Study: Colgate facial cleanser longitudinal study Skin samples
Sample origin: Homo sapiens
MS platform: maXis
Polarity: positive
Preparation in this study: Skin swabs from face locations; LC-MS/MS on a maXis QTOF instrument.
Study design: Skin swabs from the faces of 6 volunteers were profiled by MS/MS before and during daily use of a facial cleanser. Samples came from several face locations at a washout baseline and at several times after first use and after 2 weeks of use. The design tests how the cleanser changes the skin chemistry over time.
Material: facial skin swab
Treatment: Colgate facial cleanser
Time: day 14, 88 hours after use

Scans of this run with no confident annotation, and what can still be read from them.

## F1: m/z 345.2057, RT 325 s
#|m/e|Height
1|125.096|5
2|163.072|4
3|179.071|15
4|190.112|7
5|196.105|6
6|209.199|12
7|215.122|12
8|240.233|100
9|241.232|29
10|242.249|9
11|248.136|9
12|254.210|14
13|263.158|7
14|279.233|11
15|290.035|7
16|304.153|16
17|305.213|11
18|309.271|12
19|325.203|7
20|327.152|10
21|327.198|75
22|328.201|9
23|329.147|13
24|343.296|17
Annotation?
Ion formula probably C21H29O4+. Some main peaks are unassigned, so the spectrum may be mixed.

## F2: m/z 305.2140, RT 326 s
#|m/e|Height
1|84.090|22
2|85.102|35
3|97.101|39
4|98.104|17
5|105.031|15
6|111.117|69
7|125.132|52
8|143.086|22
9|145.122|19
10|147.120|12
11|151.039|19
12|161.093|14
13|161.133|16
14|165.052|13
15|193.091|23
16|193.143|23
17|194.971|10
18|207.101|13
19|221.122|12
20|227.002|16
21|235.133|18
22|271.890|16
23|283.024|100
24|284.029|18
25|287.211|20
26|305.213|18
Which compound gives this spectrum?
Ion formula probably C16H33O3S+. This scan alone may not settle the call.

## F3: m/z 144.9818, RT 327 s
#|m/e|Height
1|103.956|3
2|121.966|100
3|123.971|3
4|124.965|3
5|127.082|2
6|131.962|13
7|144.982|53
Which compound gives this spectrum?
Reads as inorganic or metal-containing ion. Estimated probability 0.80.

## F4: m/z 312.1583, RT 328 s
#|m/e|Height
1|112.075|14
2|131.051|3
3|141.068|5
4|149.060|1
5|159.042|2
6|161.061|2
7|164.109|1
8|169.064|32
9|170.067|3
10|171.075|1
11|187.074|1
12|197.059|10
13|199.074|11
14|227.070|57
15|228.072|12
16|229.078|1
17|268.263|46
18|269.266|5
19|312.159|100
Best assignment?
[M+H]+ of C19H21NO3; best candidate, uncertain: Piperettine, O=C(C=CC=CC=Cc1ccc2c(c1)OCO2)N1CCCCC1. Estimated probability 0.68.
Peak assignments: 112.075 = C6H10NO+; 141.068 = C11H9+; 169.064 = C12H9O+; 197.059 = C13H9O2+; 199.074 = C13H11O2+; 227.070 = C14H11O3+ (loss of C5H11N); 312.159 = precursor
Structure candidates for C19H21NO3 [M+H]+, most likely first: 0.68 Piperettine, O=C(C=CC=CC=Cc1ccc2c(c1)OCO2)N1CCCCC1; 0.32 not listed

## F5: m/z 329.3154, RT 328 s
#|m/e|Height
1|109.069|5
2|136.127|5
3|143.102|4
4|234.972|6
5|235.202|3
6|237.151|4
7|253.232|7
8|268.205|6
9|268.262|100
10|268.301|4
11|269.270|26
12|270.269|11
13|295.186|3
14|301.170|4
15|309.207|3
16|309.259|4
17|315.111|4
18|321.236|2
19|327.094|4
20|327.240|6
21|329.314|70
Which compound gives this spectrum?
Likely formula C19H40N2O2 ([M+H]+, ion C19H41N2O2+). This scan alone may not settle the call. Estimated probability 0.90.
Peak assignments: 268.262 = C17H34NO+ (loss of C2H7NO); 329.314 = precursor
Structure candidates for C19H40N2O2 [M+H]+, most likely first: 0.42 N,N-dimethyl-3-(tetradecanoylamino)propan-1-amine oxide, CCCCCCCCCCCCCC(=O)NCCC[N+](C)(C)[O-]; 0.58 not listed

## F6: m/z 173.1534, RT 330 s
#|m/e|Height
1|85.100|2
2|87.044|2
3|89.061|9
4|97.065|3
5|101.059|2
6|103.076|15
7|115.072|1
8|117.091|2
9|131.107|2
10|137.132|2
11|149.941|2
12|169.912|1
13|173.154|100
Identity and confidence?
Likely formula C10H20O2 ([M+H]+, ion C10H21O2+). Estimated probability 0.90.
Peak assignments: 85.100 = C6H13+ (loss of C4H8O2); 87.044 = C4H7O2+ (loss of C6H14); 101.059 = C5H9O2+ (loss of C5H12); 103.076 = C5H11O2+ (loss of C5H10); 117.091 = C6H13O2+ (loss of C4H8); 131.107 = C7H15O2+ (loss of C3H6); 137.132 = C10H17+ (loss of 2 H2O); 173.154 = precursor
Structure candidates for C10H20O2 [M+H]+, most likely first: 0.16 Capric acid, CCCCCCCCCC(=O)O; 0.15 Methyl nonanoate, CCCCCCCCC(=O)OC; 0.69 not listed

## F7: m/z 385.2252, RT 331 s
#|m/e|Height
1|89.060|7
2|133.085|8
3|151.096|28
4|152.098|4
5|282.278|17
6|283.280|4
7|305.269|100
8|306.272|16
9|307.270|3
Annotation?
Tentatively 2-[2-(2-undecoxyethoxy)ethoxy]ethyl hydrogen sulfate, CCCCCCCCCCCOCCOCCOCCOS(=O)(=O)O or a related isomer (C17H36O7S, [M+H]+). Estimated probability 0.62.
Peak assignments: 89.060 = C4H9O2+; 133.085 = C6H13O3+; 151.096 = C6H15O4+; 305.269 = C17H37O4+ (loss of SO3)
Structure candidates for C17H36O7S [M+H]+, most likely first: 0.62 2-[2-(2-undecoxyethoxy)ethoxy]ethyl hydrogen sulfate, CCCCCCCCCCCOCCOCCOCCOS(=O)(=O)O; 0.38 not listed

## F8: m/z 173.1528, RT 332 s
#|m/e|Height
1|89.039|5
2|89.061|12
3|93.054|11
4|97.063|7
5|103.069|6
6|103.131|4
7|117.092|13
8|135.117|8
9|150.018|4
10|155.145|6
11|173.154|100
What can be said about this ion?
Likely formula C10H20O2 ([M+H]+, ion C10H21O2+).

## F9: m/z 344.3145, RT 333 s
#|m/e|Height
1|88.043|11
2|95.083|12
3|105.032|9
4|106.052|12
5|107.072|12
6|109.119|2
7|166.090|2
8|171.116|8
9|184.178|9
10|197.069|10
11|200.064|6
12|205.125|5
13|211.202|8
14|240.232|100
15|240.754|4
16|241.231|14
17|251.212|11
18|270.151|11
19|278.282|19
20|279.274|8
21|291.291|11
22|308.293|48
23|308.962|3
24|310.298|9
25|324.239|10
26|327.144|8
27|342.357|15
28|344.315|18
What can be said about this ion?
Ion formula probably C20H42NO3+. Estimated probability 0.89.
Peak assignments: 240.232 = C15H30NO+; 278.282 = C19H36N+ (loss of CH6O3); 308.293 = C20H38NO+ (loss of 2 H2O); 344.315 = precursor

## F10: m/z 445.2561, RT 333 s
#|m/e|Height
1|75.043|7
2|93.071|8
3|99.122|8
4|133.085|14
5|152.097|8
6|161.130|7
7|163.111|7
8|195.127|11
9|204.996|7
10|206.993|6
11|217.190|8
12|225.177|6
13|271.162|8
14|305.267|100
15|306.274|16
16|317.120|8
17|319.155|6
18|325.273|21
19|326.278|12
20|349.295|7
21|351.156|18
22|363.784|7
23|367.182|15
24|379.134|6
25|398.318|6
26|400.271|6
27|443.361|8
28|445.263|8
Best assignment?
Fragments with one fitting formula: 93.071 C7H9+, 75.043 C3H7O2+.

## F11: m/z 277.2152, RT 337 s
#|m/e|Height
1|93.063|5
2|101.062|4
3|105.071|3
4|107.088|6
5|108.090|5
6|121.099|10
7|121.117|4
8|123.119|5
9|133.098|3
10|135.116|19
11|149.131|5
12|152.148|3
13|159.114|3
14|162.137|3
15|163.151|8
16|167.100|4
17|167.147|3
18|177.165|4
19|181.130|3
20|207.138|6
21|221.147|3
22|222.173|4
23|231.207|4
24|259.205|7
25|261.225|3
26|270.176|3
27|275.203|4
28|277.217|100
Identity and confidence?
Composition C18H29O2+; not identified further.

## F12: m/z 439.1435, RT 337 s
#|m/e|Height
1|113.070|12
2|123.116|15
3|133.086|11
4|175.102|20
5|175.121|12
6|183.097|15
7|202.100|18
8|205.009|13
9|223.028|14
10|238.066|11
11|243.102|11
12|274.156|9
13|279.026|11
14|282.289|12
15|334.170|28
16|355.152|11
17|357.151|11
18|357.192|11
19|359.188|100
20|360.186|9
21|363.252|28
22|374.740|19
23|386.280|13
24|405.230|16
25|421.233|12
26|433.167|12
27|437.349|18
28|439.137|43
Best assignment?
Precursor loses SO3 to 359.188. Fragments with one fitting formula: 113.070 C5H9N2O+.

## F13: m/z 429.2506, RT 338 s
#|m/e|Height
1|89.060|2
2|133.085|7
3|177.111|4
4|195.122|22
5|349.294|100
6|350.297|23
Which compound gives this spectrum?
Tentatively CCCCCCCCCCCOCCOCCOCCOCCOS(=O)(=O)O or a related isomer (C19H40O8S, [M+H]+). Class: Organic sulfuric acids and derivatives. Estimated probability 0.54.
Peak assignments: 133.085 = C6H13O3+; 195.122 = C8H19O5+; 349.294 = C19H41O5+ (loss of SO3)
Structure candidates for C19H40O8S [M+H]+, most likely first: 0.54 CCCCCCCCCCCOCCOCCOCCOCCOS(=O)(=O)O; 0.46 not listed

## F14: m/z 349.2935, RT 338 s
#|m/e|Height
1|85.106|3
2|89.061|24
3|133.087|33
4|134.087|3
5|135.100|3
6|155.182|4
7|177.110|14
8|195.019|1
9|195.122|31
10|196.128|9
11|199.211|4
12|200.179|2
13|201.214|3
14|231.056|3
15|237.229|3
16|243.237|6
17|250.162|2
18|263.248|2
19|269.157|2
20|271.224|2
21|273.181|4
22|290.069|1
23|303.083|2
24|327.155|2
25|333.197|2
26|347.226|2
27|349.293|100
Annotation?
Likely formula C19H40O5 ([M+H]+, ion C19H41O5+). This scan alone may not settle the call. Estimated probability 0.90.
Peak assignments: 135.100 = C6H15O3+; 195.122 = C8H19O5+; 271.224 = C16H31O3+ (loss of C3H10O2); 349.293 = precursor
Structure candidates for C19H40O5 [M+H]+, most likely first: 0.31 2-[2-[2-(2-undecoxyethoxy)ethoxy]ethoxy]ethanol, CCCCCCCCCCCOCCOCCOCCOCCO; 0.05 2-[2-[2-[2-(2-methyldecoxy)ethoxy]ethoxy]ethoxy]ethanol, CCCCCCCCC(C)COCCOCCOCCOCCO; 0.04 2-[2-[2-(2-undecan-5-yloxyethoxy)ethoxy]ethoxy]ethanol, CCCCCCC(CCCC)OCCOCCOCCOCCO; 0.04 2-[2-[2-[2-(3-methyldecoxy)ethoxy]ethoxy]ethoxy]ethanol, CCCCCCCC(C)CCOCCOCCOCCOCCO; 0.56 not listed

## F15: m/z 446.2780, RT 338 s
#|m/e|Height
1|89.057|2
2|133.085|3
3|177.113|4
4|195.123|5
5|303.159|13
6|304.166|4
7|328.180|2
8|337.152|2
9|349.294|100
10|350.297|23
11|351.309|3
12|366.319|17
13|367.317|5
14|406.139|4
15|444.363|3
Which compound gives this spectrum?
Ion formula probably C19H44NO8S+. This ion alone may not settle the call. Estimated probability 0.89.
Peak assignments: 195.123 = C8H19O5+; 349.294 = C19H41O5+ (loss of H3NO3S)
